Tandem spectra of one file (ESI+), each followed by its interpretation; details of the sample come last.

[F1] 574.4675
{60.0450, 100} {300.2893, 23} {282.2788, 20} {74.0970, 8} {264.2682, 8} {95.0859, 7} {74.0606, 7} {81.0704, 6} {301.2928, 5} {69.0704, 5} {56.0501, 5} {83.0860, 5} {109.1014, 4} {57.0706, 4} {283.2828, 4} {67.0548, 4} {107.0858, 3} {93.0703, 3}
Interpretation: A weak lead: Cer 32:1;O6, C32H63NO7, [M+H]+. Elutes at 567 s.
Peaks:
56.0501 C3H6N+
57.0706 C4H9+
60.0450 C2H6NO+
69.0704 C5H9+
74.0606 C3H8NO+
74.0970 C4H12N+
81.0704 C6H9+
83.0860 C6H11+
95.0859 C7H11+
109.1014 C8H13+
264.2682 C18H34N+
282.2788 C18H36NO+
300.2893 C18H38NO2+

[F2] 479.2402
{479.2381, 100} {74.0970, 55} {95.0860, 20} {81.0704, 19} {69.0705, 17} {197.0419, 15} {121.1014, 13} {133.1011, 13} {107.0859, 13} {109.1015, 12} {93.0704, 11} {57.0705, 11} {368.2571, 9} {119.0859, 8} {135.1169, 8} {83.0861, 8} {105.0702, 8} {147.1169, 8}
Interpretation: Low-mass fragments fit 119.0859 C9H11+, 109.1015 C8H13+, 107.0859 C8H11+, 105.0702 C8H9+, 95.0860 C7H11+, 93.0704 C7H9+, 83.0861 C6H11+, 81.0704 C6H9+, 74.0970 C4H12N+. Elutes at 568 s.

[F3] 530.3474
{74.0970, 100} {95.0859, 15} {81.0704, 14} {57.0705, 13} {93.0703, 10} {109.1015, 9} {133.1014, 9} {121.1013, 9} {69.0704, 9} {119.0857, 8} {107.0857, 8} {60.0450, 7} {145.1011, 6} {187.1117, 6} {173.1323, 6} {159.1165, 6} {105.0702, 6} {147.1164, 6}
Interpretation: Tentative composition C31H48NO6+. Elutes at 568 s.
Peaks:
57.0705 C4H9+
60.0450 C2H6NO+
69.0704 C5H9+
74.0970 C4H12N+
81.0704 C6H9+
93.0703 C7H9+
95.0859 C7H11+
105.0702 C8H9+
107.0857 C8H11+
109.1015 C8H13+
119.0857 C9H11+
187.1117 C13H15O+

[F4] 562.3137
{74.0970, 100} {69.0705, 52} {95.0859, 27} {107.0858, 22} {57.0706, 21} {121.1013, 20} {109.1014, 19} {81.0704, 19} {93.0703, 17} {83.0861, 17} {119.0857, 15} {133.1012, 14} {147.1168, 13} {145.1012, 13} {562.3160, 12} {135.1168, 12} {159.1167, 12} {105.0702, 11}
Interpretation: Low-mass fragments fit 119.0857 C9H11+, 109.1014 C8H13+, 107.0858 C8H11+, 105.0702 C8H9+, 95.0859 C7H11+, 93.0703 C7H9+, 83.0861 C6H11+, 81.0704 C6H9+, 74.0970 C4H12N+. Elutes at 570 s.

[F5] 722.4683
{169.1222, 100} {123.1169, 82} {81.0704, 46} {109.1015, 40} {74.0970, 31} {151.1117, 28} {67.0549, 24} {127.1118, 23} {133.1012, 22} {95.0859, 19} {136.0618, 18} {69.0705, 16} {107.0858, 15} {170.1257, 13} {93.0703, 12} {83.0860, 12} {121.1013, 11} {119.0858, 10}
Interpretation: Tentative composition C36H68NO13+. This spectrum alone may not be enough to confirm it. Elutes at 571 s.
Peaks:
67.0549 C5H7+
69.0705 C5H9+
81.0704 C6H9+
83.0860 C6H11+
93.0703 C7H9+
95.0859 C7H11+
107.0858 C8H11+
109.1015 C8H13+
119.0858 C9H11+
127.1118 C8H15O+
151.1117 C10H15O+
169.1222 C10H17O2+

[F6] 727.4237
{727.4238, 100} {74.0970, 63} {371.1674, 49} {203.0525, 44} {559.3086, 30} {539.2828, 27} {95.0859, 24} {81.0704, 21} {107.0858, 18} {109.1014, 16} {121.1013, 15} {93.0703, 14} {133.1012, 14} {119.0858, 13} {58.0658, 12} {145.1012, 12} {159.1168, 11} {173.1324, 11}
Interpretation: Low-mass fragments fit 119.0858 C9H11+, 109.1014 C8H13+, 107.0858 C8H11+, 95.0859 C7H11+, 93.0703 C7H9+, 81.0704 C6H9+, 74.0970 C4H12N+. Elutes at 572 s.

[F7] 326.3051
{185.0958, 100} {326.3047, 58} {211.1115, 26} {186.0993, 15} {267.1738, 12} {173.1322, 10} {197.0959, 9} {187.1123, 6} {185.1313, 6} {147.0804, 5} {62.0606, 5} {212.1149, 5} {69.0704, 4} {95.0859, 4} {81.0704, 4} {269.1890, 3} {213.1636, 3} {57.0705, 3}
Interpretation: Tentative composition C20H40NO2+. Much of the strong signal is not assigned to this ion. Elutes at 573 s.

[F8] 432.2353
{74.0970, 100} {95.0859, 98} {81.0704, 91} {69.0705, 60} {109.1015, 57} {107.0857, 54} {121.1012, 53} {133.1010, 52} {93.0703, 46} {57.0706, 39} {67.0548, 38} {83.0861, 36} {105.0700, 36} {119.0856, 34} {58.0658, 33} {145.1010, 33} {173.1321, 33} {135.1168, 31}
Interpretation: Tentative composition C22H35NNaO6+. Another ion of the same compound would help confirm this. Elutes at 574 s.
Peaks:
57.0706 C4H9+
58.0658 C3H8N+
67.0548 C5H7+
69.0705 C5H9+
74.0970 C4H12N+
81.0704 C6H9+
83.0861 C6H11+
93.0703 C7H9+
95.0859 C7H11+
105.0700 C8H9+
107.0857 C8H11+
109.1015 C8H13+
119.0856 C9H11+

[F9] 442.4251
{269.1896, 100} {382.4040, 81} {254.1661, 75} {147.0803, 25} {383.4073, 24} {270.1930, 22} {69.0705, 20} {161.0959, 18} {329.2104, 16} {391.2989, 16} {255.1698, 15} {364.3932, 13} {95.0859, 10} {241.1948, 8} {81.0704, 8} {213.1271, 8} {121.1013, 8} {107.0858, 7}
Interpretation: Tentative composition C27H56NO3+. Much of the strong signal is not assigned to this ion. Elutes at 575 s.

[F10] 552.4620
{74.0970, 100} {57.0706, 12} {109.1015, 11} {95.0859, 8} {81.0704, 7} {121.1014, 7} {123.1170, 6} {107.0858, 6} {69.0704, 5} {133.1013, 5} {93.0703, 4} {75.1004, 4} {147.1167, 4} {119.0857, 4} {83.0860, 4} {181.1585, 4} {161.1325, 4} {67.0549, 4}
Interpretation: Ranked ion formulas (unconfirmed): C33H62NO5+ (score 0.84, explains 86%). Assuming C33H62NO5+: assigned ions: 119.0857 C9H11+, 109.1015 C8H13+, 107.0858 C8H11+, 95.0859 C7H11+, 93.0703 C7H9+, 81.0704 C6H9+, 69.0704 C5H9+, 57.0706 C4H9+. Elutes at 576 s.

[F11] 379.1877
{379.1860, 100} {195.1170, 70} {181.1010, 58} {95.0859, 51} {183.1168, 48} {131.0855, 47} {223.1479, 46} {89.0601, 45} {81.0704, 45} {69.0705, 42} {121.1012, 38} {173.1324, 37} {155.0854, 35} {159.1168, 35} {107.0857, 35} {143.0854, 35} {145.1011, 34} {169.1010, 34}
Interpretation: Low-mass fragments fit 169.1010 C13H13+, 155.0854 C12H11+, 143.0854 C11H11+, 107.0857 C8H11+, 95.0859 C7H11+, 89.0601 C4H9O2+, 81.0704 C6H9+, 69.0705 C5H9+. Possible markers: 89.0601 (polyethylene glycol unit). Ranked ion formulas (unconfirmed): C17H32O7P+ (score 0.49, explains 95%). Elutes at 577 s.

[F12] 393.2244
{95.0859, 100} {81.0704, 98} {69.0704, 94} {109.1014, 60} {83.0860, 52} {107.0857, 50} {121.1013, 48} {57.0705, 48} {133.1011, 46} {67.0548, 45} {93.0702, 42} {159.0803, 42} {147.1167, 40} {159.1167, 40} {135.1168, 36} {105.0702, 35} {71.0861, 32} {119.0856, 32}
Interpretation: Tentative composition C20H34NaO6+. This spectrum alone may not be enough to confirm it. Elutes at 578 s.
Peaks:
57.0705 C4H9+
67.0548 C5H7+
69.0704 C5H9+
71.0861 C5H11+
81.0704 C6H9+
83.0860 C6H11+
93.0702 C7H9+
95.0859 C7H11+
105.0702 C8H9+
107.0857 C8H11+
109.1014 C8H13+
119.0856 C9H11+
159.0803 C11H11O+
Ranked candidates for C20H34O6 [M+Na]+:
17% 6-keto-PGF1a, CCCCCC(O)C=CC1C(O)CC(O)C1CC(=O)CCCCC(=O)O
4% 19R-Hydroxy-PGE1, CC(O)CCCC(O)C=CC1C(O)CC(=O)C1CCCCCCC(=O)O
3% O=C(O)CCCCCCC1OC1CCC1OC1CCCCCCC(=O)O
76% something else

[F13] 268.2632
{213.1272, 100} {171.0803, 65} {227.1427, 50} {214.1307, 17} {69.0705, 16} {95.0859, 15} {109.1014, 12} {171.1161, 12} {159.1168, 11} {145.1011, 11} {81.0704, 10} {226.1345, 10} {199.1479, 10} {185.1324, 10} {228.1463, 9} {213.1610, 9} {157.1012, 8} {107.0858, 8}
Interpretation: The ion is C17H34NO+. Another ion of the same compound would help confirm this. Much of the strong signal is not assigned to this ion. Elutes at 578 s.

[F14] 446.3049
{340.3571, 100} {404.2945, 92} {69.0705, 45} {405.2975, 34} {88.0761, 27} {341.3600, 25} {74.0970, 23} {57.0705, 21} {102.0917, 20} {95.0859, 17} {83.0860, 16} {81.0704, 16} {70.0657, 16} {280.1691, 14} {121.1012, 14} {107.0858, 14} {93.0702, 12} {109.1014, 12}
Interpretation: Losses from the precursor: C2H2O to 404.2945. Low-mass fragments fit 109.1014 C8H13+, 107.0858 C8H11+, 102.0917 C5H12NO+, 95.0859 C7H11+, 93.0702 C7H9+, 88.0761 C4H10NO+, 83.0860 C6H11+, 81.0704 C6H9+, 74.0970 C4H12N+, 70.0657 C4H8N+. Possible markers: 70.0657 (proline immonium). Elutes at 580 s.

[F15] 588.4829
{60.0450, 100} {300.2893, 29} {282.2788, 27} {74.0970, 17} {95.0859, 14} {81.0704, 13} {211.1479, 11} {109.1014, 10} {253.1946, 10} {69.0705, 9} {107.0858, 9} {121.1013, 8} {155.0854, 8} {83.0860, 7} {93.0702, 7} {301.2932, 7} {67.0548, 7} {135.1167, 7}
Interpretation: Tentative composition C33H66NO7+. Elutes at 581 s.
Peaks:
60.0450 C2H6NO+
67.0548 C5H7+
69.0705 C5H9+
74.0970 C4H12N+
81.0704 C6H9+
83.0860 C6H11+
93.0702 C7H9+
95.0859 C7H11+
107.0858 C8H11+
109.1014 C8H13+
155.0854 C12H11+
211.1479 C16H19+
253.1946 C19H25+
282.2788 C18H36NO+
300.2893 C18H38NO2+

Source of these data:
Source given for the study: environmental samples
Instrument: Q Exactive HF
Preparation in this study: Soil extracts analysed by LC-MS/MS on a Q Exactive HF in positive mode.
Sample: material: forest soil; method: positive mode LC-MS/MS, Q Exactive HF; setting: forest
Study: Tuebingen Forest Soil Meta-Metabolome
Repository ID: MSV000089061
